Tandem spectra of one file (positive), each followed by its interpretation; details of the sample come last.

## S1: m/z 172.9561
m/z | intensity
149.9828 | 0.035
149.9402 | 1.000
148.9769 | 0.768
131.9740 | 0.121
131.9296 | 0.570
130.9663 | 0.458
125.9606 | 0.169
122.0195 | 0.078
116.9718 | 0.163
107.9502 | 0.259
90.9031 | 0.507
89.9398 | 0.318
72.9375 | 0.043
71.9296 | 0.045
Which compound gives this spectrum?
Likely inorganic or metal-containing ion. Eluted at 2.2 min.

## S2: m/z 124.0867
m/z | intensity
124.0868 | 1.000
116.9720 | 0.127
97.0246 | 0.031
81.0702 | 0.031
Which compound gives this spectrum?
C6H10N3+; most likely C6H9N3 as [M+H]+. No structure assigned. Eluted at 3.2 min.

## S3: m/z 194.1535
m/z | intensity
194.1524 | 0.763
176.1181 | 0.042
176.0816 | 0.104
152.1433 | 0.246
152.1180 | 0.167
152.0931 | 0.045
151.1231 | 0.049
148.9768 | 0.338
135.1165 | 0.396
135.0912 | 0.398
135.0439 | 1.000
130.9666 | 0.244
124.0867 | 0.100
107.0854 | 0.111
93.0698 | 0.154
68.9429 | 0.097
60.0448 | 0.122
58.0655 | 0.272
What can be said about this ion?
C12H20NO+; most likely C12H19NO as [M+H]+. No structure assigned. Eluted at 5.8 min.

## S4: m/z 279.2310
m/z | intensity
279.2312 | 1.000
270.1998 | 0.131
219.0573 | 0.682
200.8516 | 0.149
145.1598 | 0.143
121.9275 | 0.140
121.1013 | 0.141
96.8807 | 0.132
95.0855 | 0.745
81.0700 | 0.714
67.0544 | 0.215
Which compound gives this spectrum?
Tentatively the lipid FA 18:3 (C18H30O2, [M+H]+). Eluted at 10.3 min.
Peak formulas, by exact mass: 279.2312 C18H31O2+ precursor; 121.1013 C9H13+; 95.0855 C7H11+; 81.0700 C6H9+; 67.0544 C5H7+

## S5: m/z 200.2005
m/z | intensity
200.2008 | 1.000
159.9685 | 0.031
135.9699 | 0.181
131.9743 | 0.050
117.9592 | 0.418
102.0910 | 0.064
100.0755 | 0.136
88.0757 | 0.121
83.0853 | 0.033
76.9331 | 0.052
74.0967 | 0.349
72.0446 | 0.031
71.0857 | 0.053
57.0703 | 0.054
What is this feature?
C12H26NO+; most likely C12H25NO as [M+H]+. No structure assigned. Class: Fatty Acyls. Eluted at 10.5 min.
Ranked candidates for C12H25NO [M+H]+: N,N-diethyloctanamide, CCCCCCCC(=O)N(CC)CC (0.09); Dodecanamide, CCCCCCCCCCCC(N)=O (0.07); not listed (0.84)
Peak formulas, by exact mass: 200.2008 C12H26NO+ precursor; 102.0910 C5H12NO+ loss of C7H14; 100.0755 C5H10NO+; 88.0757 C4H10NO+; 83.0853 C6H11+; 74.0967 C4H12N+; 72.0446 C3H6NO+; 71.0857 C5H11+; 57.0703 C4H9+

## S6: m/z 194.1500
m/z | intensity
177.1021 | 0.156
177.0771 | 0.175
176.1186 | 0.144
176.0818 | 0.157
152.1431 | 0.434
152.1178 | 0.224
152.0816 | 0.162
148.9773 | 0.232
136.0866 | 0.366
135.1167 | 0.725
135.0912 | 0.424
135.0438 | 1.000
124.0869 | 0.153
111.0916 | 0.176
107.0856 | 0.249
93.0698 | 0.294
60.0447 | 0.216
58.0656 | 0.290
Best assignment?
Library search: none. No formula scored well. Eluted at 13.8 min.

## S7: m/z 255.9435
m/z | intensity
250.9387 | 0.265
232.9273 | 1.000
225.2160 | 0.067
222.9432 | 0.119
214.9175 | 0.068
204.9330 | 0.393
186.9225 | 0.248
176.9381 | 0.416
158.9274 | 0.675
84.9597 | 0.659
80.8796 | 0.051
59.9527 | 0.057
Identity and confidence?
Likely inorganic or metal-containing ion. Eluted at 14.4 min.

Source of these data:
MS platform: Q Exactive
Study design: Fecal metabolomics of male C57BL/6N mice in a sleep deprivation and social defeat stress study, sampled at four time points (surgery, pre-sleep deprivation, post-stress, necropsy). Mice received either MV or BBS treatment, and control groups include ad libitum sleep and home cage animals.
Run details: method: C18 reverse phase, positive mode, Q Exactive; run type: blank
Study: ONR Primary - Stool
